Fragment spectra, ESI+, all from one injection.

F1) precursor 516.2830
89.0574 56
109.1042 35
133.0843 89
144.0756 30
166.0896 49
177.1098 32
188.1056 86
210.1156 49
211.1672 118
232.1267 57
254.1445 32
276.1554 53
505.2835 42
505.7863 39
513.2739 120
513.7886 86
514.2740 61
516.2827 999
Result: Tentative composition C22H46NO10S+. A better scan would help confirm this. RT 3.3 min.

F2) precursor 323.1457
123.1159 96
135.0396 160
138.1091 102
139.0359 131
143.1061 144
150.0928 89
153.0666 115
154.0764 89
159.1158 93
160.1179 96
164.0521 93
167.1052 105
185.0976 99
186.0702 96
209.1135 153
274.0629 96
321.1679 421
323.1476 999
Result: Small ions: 159.1158 C12H15+, 123.1159 C9H15+. RT 3.3 min.

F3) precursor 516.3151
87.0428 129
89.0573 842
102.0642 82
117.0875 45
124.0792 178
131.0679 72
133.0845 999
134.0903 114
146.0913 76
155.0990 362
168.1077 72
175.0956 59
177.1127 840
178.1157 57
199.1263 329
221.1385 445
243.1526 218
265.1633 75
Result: Tentative composition C26H46NO9+. A better scan would help confirm this. RT 3.3 min.

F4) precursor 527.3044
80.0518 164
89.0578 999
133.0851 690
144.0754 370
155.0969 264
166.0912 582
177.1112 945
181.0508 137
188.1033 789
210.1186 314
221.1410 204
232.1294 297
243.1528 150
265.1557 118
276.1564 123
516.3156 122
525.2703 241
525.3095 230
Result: Tentative composition C24H47O12+. A better scan would help confirm this. Some main peaks are unassigned, so the spectrum may be mixed. RT 3.3 min.

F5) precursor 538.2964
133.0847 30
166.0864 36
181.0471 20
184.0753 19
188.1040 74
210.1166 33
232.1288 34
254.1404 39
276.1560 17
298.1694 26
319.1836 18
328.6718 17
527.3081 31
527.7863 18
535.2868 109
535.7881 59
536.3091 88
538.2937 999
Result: Small ions: 166.0864 C9H12NO2+. RT 3.3 min.

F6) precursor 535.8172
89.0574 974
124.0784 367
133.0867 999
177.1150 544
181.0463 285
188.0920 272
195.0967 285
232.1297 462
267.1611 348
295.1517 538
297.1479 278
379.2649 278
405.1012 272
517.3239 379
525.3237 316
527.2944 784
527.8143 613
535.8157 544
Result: No confident match or formula. RT 3.3 min.

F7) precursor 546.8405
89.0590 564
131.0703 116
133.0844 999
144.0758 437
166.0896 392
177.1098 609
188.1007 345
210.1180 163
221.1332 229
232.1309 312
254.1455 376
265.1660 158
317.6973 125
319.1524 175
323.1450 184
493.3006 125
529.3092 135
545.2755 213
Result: Small ions: 144.0758 C5H10N3O2+, 131.0703 C6H11O3+, 89.0590 C4H9O2+. RT 3.4 min.

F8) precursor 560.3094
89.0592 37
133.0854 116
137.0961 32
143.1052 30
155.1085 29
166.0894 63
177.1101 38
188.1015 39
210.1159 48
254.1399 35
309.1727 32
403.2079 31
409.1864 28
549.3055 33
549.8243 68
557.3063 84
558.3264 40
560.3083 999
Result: Small ions: 137.0961 C9H13O+, 89.0592 C4H9O2+. RT 3.4 min.

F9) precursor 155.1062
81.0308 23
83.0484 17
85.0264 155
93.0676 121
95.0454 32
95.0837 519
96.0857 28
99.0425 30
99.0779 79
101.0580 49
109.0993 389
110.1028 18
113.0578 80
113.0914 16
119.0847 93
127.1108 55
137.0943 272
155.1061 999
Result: Tentative composition C9H15O2+. A better scan would help confirm this. RT 3.4 min.

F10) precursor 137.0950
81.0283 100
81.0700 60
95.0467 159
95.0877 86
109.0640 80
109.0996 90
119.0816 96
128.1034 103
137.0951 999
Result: Ion C9H13O+, likely [M+H]+ of C9H12O; structure open. RT 3.4 min.

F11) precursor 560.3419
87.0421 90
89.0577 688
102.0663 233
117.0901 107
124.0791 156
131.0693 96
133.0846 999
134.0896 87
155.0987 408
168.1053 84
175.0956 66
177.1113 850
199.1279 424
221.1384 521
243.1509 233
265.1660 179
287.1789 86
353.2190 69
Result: Tentative composition C28H50NO10+. A better scan would help confirm this. RT 3.4 min.

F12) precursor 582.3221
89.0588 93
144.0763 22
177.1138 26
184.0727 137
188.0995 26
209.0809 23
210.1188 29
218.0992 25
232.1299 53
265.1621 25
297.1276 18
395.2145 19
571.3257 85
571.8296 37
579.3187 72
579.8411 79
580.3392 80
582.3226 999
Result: Small ions: 144.0763 C5H10N3O2+, 89.0588 C4H9O2+. RT 3.4 min.

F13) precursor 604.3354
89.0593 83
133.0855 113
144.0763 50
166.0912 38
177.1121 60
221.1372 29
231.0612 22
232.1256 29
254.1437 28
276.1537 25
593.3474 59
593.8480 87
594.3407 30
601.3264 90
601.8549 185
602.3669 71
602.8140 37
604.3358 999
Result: Small ions: 144.0763 C5H10N3O2+, 133.0855 C6H13O3+, 89.0593 C4H9O2+. RT 3.4 min.

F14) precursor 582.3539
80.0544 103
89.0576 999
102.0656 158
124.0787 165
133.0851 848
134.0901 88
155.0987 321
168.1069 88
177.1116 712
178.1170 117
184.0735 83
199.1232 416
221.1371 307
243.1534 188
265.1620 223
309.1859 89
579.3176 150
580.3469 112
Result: Small ions: 102.0656 C3H8N3O+. RT 3.4 min.

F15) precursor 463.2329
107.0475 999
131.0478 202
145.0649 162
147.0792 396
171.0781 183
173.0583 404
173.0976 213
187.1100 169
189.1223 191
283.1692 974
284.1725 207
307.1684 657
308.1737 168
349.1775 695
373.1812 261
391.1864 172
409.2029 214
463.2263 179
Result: Ion formula C25H35O8+; adduct and structure open. A better scan would help confirm this. RT 3.5 min.
